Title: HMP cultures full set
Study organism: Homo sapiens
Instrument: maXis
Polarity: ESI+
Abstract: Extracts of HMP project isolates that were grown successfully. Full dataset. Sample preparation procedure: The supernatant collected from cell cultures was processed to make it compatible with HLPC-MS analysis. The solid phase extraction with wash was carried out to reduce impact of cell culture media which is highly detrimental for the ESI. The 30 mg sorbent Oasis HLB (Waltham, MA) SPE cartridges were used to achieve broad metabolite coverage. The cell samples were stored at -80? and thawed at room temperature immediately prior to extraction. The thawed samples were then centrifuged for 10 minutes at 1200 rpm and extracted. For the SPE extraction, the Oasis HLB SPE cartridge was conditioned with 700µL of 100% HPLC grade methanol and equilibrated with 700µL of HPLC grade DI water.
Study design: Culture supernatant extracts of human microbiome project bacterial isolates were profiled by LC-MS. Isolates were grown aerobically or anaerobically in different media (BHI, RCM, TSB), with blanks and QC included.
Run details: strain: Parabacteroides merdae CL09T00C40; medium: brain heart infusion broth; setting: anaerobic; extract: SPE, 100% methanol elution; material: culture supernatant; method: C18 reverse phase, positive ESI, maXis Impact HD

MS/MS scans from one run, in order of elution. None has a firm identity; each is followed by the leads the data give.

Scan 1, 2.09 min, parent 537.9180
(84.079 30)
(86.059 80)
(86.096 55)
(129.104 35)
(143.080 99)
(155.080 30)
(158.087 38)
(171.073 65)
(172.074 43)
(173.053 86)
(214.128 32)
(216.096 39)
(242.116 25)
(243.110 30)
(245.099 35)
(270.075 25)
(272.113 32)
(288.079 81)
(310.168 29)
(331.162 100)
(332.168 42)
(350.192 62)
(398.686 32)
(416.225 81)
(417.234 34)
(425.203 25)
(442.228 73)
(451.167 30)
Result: Fragments with one fitting formula: 86.096 C5H12N+, 86.059 C4H8NO+, 84.079 C5H10N+. Commonly read as 86.096 (leucine or isoleucine immonium), 84.079 (lysine or pipecolate immonium), though other structures fit.

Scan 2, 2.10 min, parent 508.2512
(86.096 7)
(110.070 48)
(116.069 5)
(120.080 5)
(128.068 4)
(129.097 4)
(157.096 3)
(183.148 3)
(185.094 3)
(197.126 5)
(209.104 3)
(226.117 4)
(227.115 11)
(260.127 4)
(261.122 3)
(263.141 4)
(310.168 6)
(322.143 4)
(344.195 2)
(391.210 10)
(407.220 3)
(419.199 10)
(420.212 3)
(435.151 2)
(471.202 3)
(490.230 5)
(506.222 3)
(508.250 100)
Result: Ion C22H34N7O7+, likely [M+H]+ of C22H33N7O7; structure open. This scan alone may not settle the call. Confidence 0.76.
Annotated peaks: 508.250 = precursor; 344.195 = C19H26N3O3+; 310.168 = C19H22N2O2+•; 261.122 = C14H17N2O3+; 260.127 = C15H18NO3+; 226.117 = C10H16N3O3+; 183.148 = C10H19N2O+; 157.096 = C7H13N2O2+; 110.070 = C5H8N3+; 86.096 = C5H12N+

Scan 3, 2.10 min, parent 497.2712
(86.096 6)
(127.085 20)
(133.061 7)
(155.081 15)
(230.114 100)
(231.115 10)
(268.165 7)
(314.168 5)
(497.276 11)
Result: Tentatively CCC(C)C(NC(=O)C1CCCN1C(=O)CN)C(=O)N1CCCC1C(=O)NC(CC(N)=O)C(=O)O or a related isomer (C22H36N6O7, [M+H]+). Class: Polypeptides. Confidence 0.52.
Ranked candidates for C22H36N6O7 [M+H]+: CCC(C)C(NC(=O)C1CCCN1C(=O)CN)C(=O)N1CCCC1C(=O)NC(CC(N)=O)C(=O)O: 0.30; CC(C)CC(NC(=O)C1CCCN1C(=O)CN)C(=O)N1CCCC1C(=O)NC(CC(N)=O)C(=O)O (in silico): 0.10; not listed: 0.60
Annotated peaks: 497.276 = precursor; 268.165 = C13H22N3O3+; 230.114 = C9H16N3O4+; 155.081 = C7H11N2O2+; 133.061 = C4H9N2O3+; 86.096 = C5H12N+

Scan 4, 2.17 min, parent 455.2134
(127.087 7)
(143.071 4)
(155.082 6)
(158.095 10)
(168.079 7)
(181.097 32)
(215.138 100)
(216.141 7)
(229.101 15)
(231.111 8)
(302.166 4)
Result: Ion C20H31N4O8+, likely [M+H]+ of C20H30N4O8; structure open. Confidence 0.81.
Ranked candidates for C20H30N4O8 [M+H]+: CC(C)C(NC(=O)C1CCCN1C(=O)C(CCC(=O)O)NC(=O)C1CCC(=O)N1)C(=O)O (in silico): 0.21; not listed: 0.79
Annotated peaks: 231.111 = C13H15N2O2+; 215.138 = C10H19N2O3+; 181.097 = C9H13N2O2+; 168.079 = C12H10N+; 158.095 = C11H12N+; 155.082 = C7H11N2O2+; 143.071 = C7H11O3+; 127.087 = C6H11N2O+

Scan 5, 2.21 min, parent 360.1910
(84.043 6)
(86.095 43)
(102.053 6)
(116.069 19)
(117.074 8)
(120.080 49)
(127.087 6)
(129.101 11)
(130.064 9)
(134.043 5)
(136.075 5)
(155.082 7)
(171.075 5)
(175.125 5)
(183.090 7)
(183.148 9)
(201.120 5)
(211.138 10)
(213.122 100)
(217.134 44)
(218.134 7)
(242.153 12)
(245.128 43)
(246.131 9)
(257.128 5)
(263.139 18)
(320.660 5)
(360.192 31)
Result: Ion C19H26N3O4+, likely [M+H]+ of C19H25N3O4; structure open. Confidence 0.75.
Ranked candidates for C19H25N3O4 [M+H]+: Phe-Pro-Pro, NC(Cc1ccccc1)C(=O)N1CCCC1C(=O)N1CCCC1C(=O)O: 0.38; Pro-Phe-Pro, O=C(NC(Cc1ccccc1)C(=O)N1CCCC1C(=O)O)C1CCCN1: 0.15; not listed: 0.47
Annotated peaks: 360.192 = precursor; 263.139 = C14H19N2O3+ loss of C5H7NO; 257.128 = C15H17N2O2+; 245.128 = C14H17N2O2+; 242.153 = C16H20NO+; 217.134 = C13H17N2O+; 213.122 = C10H17N2O3+; 183.148 = C10H19N2O+; 183.090 = C12H11N2+; 171.075 = C7H11N2O3+; 155.082 = C7H11N2O2+; 136.075 = C8H10NO+; 130.064 = C9H8N+; 129.101 = C6H13N2O+; 127.087 = C6H11N2O+; 116.069 = C5H10NO2+; 86.095 = C5H12N+; 84.043 = C4H6NO+

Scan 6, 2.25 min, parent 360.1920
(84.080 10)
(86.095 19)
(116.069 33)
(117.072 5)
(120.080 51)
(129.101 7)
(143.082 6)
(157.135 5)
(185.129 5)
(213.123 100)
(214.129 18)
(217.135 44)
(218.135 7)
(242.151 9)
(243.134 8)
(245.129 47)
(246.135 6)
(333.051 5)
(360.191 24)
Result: Likely Phe-Pro-Pro, NC(Cc1ccccc1)C(=O)N1CCCC1C(=O)N1CCCC1C(=O)O or a close isomer (C19H25N3O4, [M+H]+). Class: Polypeptides. Confidence 0.72.
Ranked candidates for C19H25N3O4 [M+H]+: Phe-Pro-Pro, NC(Cc1ccccc1)C(=O)N1CCCC1C(=O)N1CCCC1C(=O)O: 0.72; not listed: 0.28
Annotated peaks: 360.191 = precursor; 245.129 = C14H17N2O2+; 243.134 = C11H19N2O4+; 213.123 = C10H17N2O3+; 185.129 = C9H17N2O2+; 143.082 = C6H11N2O2+; 129.101 = C6H13N2O+; 116.069 = C5H10NO2+; 86.095 = C5H12N+; 84.080 = C5H10N+

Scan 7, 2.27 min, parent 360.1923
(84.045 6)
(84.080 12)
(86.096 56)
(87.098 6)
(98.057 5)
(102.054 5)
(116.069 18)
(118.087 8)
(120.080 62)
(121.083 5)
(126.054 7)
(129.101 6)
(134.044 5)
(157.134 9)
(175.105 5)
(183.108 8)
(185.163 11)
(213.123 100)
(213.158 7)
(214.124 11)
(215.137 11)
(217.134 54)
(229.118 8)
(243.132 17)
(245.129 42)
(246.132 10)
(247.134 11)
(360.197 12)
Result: Ion C19H26N3O4+, likely [M+H]+ of C19H25N3O4; structure open. Confidence 0.74.
Ranked candidates for C19H25N3O4 [M+H]+: Phe-Pro-Pro, NC(Cc1ccccc1)C(=O)N1CCCC1C(=O)N1CCCC1C(=O)O: 0.26; Pro-Phe-Pro, O=C(NC(Cc1ccccc1)C(=O)N1CCCC1C(=O)O)C1CCCN1: 0.07; not listed: 0.67
Annotated peaks: 245.129 = C14H17N2O2+; 243.132 = C11H19N2O4+; 229.118 = C10H17N2O4+; 217.134 = C13H17N2O+; 215.137 = C10H19N2O3+; 213.158 = C11H21N2O2+; 213.123 = C10H17N2O3+; 185.163 = C10H21N2O+; 157.134 = C8H17N2O+; 134.044 = C4H8NO4+; 126.054 = C6H8NO2+; 118.087 = C5H12NO2+; 102.054 = C4H8NO2+; 86.096 = C5H12N+; 84.080 = C5H10N+; 84.045 = C4H6NO+

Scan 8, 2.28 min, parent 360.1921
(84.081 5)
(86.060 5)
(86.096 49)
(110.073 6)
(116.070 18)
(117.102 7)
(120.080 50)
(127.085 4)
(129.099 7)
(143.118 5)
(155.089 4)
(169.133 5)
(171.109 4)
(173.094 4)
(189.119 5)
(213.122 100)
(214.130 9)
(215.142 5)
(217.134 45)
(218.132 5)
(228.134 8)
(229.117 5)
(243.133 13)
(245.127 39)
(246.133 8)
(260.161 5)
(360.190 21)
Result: Tentatively Phe-Pro-Pro, NC(Cc1ccccc1)C(=O)N1CCCC1C(=O)N1CCCC1C(=O)O or a related isomer (C19H25N3O4, [M+H]+). Class: Polypeptides. Confidence 0.69.
Ranked candidates for C19H25N3O4 [M+H]+: Phe-Pro-Pro, NC(Cc1ccccc1)C(=O)N1CCCC1C(=O)N1CCCC1C(=O)O: 0.69; not listed: 0.31
Annotated peaks: 360.190 = precursor; 260.161 = C11H22N3O4+; 245.127 = C14H17N2O2+; 243.133 = C11H19N2O4+; 229.117 = C10H17N2O4+; 228.134 = C10H18N3O3+; 217.134 = C13H17N2O+; 215.142 = C15H19O+; 213.122 = C10H17N2O3+; 169.133 = C9H17N2O+; 143.118 = C7H15N2O+; 127.085 = C6H11N2O+; 117.102 = C5H13N2O+; 116.070 = C5H10NO2+; 86.096 = C5H12N+; 86.060 = C4H8NO+; 84.081 = C5H10N+

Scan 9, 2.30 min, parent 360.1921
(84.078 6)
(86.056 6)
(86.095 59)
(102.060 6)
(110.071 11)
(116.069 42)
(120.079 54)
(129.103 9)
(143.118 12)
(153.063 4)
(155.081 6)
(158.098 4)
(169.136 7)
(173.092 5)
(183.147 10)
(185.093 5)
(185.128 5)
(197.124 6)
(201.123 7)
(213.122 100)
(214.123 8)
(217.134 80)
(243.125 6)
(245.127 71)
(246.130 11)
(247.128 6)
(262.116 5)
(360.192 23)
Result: Ion C19H26N3O4+, likely [M+H]+ of C19H25N3O4; structure open. Confidence 0.74.
Ranked candidates for C19H25N3O4 [M+H]+: Phe-Pro-Pro, NC(Cc1ccccc1)C(=O)N1CCCC1C(=O)N1CCCC1C(=O)O: 0.26; Pro-Phe-Pro, O=C(NC(Cc1ccccc1)C(=O)N1CCCC1C(=O)O)C1CCCN1: 0.07; not listed: 0.67
Annotated peaks: 360.192 = precursor; 262.116 = C13H16N3O3+ loss of C6H10O; 245.127 = C14H17N2O2+; 217.134 = C13H17N2O+; 213.122 = C10H17N2O3+; 201.123 = C9H17N2O3+; 185.128 = C9H17N2O2+; 183.147 = C10H19N2O+; 173.092 = C7H13N2O3+; 155.081 = C7H11N2O2+; 143.118 = C7H15N2O+; 129.103 = C6H13N2O+; 116.069 = C5H10NO2+; 110.071 = C5H8N3+; 86.095 = C5H12N+

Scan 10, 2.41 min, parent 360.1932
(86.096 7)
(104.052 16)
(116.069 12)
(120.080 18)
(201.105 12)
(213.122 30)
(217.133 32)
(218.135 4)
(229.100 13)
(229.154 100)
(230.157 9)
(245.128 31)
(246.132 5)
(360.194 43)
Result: Ion C16H30N3O4S+, likely [M+H]+ of C16H29N3O4S; structure open. Confidence 0.90.
Ranked candidates for C16H29N3O4S [M+H]+: Met-Pro-Ile, CCC(C)C(NC(=O)C1CCCN1C(=O)C(N)CCSC)C(=O)O: 0.26; Met-Pro-Leu, CSCCC(N)C(=O)N1CCCC1C(=O)NC(CC(C)C)C(=O)O: 0.21; not listed: 0.53
Annotated peaks: 360.194 = precursor; 245.128 = C14H17N2O2+; 229.154 = C11H21N2O3+; 229.100 = C10H17N2O2S+; 217.133 = C13H17N2O+; 213.122 = C10H17N2O3+; 201.105 = C9H17N2OS+; 116.069 = C5H10NO2+; 104.052 = C4H10NS+; 86.096 = C5H12N+

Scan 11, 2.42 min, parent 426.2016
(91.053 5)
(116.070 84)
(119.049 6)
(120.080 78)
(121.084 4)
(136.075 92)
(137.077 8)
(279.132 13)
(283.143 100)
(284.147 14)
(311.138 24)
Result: Likely Phe-Tyr-Pro, NC(Cc1ccccc1)C(=O)NC(Cc1ccc(O)cc1)C(=O)N1CCCC1C(=O)O or a close isomer (C23H27N3O5, [M+H]+). Class: Carboxylic acids and derivatives. Confidence 0.74.
Ranked candidates for C23H27N3O5 [M+H]+: Phe-Tyr-Pro, NC(Cc1ccccc1)C(=O)NC(Cc1ccc(O)cc1)C(=O)N1CCCC1C(=O)O: 0.74; not listed: 0.26
Annotated peaks: 311.138 = C18H19N2O3+; 283.143 = C17H19N2O2+; 279.132 = C14H19N2O4+; 136.075 = C8H10NO+; 119.049 = C8H7O+; 116.070 = C5H10NO2+; 91.053 = C7H7+

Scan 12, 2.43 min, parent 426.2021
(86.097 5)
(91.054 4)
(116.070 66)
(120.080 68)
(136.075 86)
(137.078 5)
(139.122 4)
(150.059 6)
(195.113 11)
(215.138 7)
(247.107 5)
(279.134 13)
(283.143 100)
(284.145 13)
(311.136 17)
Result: Likely Phe-Tyr-Pro, NC(Cc1ccccc1)C(=O)NC(Cc1ccc(O)cc1)C(=O)N1CCCC1C(=O)O or a close isomer (C23H27N3O5, [M+H]+). Class: Carboxylic acids and derivatives. Confidence 0.73.
Ranked candidates for C23H27N3O5 [M+H]+: Phe-Tyr-Pro, NC(Cc1ccccc1)C(=O)NC(Cc1ccc(O)cc1)C(=O)N1CCCC1C(=O)O: 0.73; not listed: 0.27
Annotated peaks: 311.136 = C18H19N2O3+; 283.143 = C17H19N2O2+; 279.134 = C14H19N2O4+; 247.107 = C13H15N2O3+; 215.138 = C10H19N2O3+; 195.113 = C10H15N2O2+; 139.122 = C8H15N2+; 136.075 = C8H10NO+; 116.070 = C5H10NO2+; 91.054 = C7H7+; 86.097 = C5H12N+

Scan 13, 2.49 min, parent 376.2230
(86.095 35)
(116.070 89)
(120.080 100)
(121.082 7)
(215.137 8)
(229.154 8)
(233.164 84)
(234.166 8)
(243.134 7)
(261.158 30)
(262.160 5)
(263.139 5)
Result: Tentatively Leu-Phe-Pro, CC(C)CC(N)C(=O)NC(Cc1ccccc1)C(=O)N1CCCC1C(=O)O or a related isomer (C20H29N3O4, [M+H]+). Confidence 0.52.
Ranked candidates for C20H29N3O4 [M+H]+: Leu-Phe-Pro, CC(C)CC(N)C(=O)NC(Cc1ccccc1)C(=O)N1CCCC1C(=O)O: 0.25; Ile-Phe-Pro, CCC(C)C(N)C(=O)NC(Cc1ccccc1)C(=O)N1CCCC1C(=O)O: 0.09; Phe-Leu-Pro, CC(C)CC(NC(=O)C(N)Cc1ccccc1)C(=O)N1CCCC1C(=O)O: 0.04; Phe-Ile-Pro, CCC(C)C(NC(=O)C(N)Cc1ccccc1)C(=O)N1CCCC1C(=O)O: 0.04; not listed: 0.58
Annotated peaks: 263.139 = C14H19N2O3+; 261.158 = C15H21N2O2+; 243.134 = C11H19N2O4+; 233.164 = C14H21N2O+; 229.154 = C11H21N2O3+; 215.137 = C10H19N2O3+; 116.070 = C5H10NO2+; 86.095 = C5H12N+

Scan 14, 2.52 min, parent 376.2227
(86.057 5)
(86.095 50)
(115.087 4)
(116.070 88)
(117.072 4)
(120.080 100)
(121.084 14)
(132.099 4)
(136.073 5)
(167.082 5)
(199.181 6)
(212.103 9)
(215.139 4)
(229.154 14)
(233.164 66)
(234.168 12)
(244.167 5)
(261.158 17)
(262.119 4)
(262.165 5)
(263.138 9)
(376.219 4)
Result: Tentatively Leu-Phe-Pro, CC(C)CC(N)C(=O)NC(Cc1ccccc1)C(=O)N1CCCC1C(=O)O or a related isomer (C20H29N3O4, [M+H]+). Confidence 0.52.
Ranked candidates for C20H29N3O4 [M+H]+: Leu-Phe-Pro, CC(C)CC(N)C(=O)NC(Cc1ccccc1)C(=O)N1CCCC1C(=O)O: 0.25; Ile-Phe-Pro, CCC(C)C(N)C(=O)NC(Cc1ccccc1)C(=O)N1CCCC1C(=O)O: 0.09; Phe-Leu-Pro, CC(C)CC(NC(=O)C(N)Cc1ccccc1)C(=O)N1CCCC1C(=O)O: 0.04; Phe-Ile-Pro, CCC(C)C(NC(=O)C(N)Cc1ccccc1)C(=O)N1CCCC1C(=O)O: 0.04; not listed: 0.58
Annotated peaks: 376.219 = precursor; 263.138 = C14H19N2O3+; 261.158 = C15H21N2O2+; 233.164 = C14H21N2O+; 229.154 = C11H21N2O3+; 215.139 = C10H19N2O3+; 212.103 = C9H14N3O3+; 199.181 = C11H23N2O+; 167.082 = C8H11N2O2+; 116.070 = C5H10NO2+; 115.087 = C5H11N2O+; 86.095 = C5H12N+

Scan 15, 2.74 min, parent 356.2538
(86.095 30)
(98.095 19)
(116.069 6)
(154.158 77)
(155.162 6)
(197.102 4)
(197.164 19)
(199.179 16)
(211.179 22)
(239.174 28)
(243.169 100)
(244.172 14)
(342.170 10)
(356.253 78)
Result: Ion C18H34N3O4+, likely [M+H]+ of C18H33N3O4; structure open. Class: Carboxylic acids and derivatives. Confidence 0.77.
Annotated peaks: 356.253 = precursor; 243.169 = C12H23N2O3+; 239.174 = C13H23N2O2+; 211.179 = C12H23N2O+; 199.179 = C11H23N2O+; 197.164 = C11H21N2O+; 154.158 = C10H20N+; 86.095 = C5H12N+

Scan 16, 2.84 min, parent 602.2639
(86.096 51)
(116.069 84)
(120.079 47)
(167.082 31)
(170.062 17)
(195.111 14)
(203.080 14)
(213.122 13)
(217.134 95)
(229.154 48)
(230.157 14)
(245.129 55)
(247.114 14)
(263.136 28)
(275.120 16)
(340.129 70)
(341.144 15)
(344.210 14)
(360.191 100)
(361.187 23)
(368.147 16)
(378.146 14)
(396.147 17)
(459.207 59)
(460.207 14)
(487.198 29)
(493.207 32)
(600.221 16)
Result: Ion C29H40N5O7S+, likely [M+H]+ of C29H39N5O7S; structure open. Class: Polypeptides. This scan alone may not settle the call. Confidence 0.93.
Ranked candidates for C29H39N5O7S [M+H]+: CSCCC(NC(=O)C1CCC(=O)N1)C(=O)N1CCCC1C(=O)NC(Cc1ccccc1)C(=O)N1CCCC1C(=O)O (in silico): 0.19; not listed: 0.81
Annotated peaks: 275.120 = C15H19N2OS+; 247.114 = C15H19OS+; 245.129 = C14H17N2O2+; 229.154 = C11H21N2O3+; 213.122 = C10H17N2O3+; 203.080 = C11H11N2O2+; 170.062 = C8H12NOS+; 167.082 = C8H11N2O2+; 86.096 = C5H12N+

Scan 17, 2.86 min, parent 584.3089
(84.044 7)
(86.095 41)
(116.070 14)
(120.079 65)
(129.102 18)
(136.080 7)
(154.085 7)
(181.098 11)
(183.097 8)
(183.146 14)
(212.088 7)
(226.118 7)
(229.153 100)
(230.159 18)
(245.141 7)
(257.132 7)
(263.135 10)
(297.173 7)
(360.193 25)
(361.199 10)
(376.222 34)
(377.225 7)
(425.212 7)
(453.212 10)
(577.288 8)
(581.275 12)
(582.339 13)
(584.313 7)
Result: Ion C30H42N5O7+, likely [M+H]+ of C30H41N5O7; structure open. Class: Polypeptides. This scan alone may not settle the call. Confidence 0.84.
Annotated peaks: 453.212 = C24H29N4O5+; 376.222 = C20H30N3O4+; 263.135 = C9H19N4O5+; 229.153 = C11H21N2O3+; 226.118 = C10H16N3O3+; 183.097 = C5H15N2O5+; 129.102 = C6H13N2O+; 116.070 = C5H10NO2+; 84.044 = C4H6NO+

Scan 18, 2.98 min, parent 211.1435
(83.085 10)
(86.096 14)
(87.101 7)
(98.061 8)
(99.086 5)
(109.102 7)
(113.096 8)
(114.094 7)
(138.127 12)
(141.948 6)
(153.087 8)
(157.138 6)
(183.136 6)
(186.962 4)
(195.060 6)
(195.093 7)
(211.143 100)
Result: Tentatively Cyclo(proline-leucine), CC(C)CC1NC(=O)C2CCCN2C1=O or a related isomer (C11H18N2O2, [M+H]+).

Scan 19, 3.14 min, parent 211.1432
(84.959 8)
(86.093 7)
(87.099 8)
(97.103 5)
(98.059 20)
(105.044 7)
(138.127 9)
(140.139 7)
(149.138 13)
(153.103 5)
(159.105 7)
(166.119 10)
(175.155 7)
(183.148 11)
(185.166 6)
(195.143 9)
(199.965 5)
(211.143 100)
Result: Ion C11H19N2O2+, likely [M+H]+ of C11H18N2O2; structure open.
